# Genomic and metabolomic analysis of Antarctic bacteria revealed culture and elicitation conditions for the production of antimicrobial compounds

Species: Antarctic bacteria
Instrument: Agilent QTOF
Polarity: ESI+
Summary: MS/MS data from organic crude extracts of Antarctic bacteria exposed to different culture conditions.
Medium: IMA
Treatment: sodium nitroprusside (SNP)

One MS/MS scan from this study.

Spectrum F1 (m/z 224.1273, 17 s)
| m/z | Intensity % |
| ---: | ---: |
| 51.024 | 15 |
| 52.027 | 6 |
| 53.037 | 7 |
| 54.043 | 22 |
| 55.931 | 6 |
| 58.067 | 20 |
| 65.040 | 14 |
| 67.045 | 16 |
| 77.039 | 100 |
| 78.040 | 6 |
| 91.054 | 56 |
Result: Composition C12H18NO3+; not identified further. This scan alone may not settle the call. Confidence 0.97.
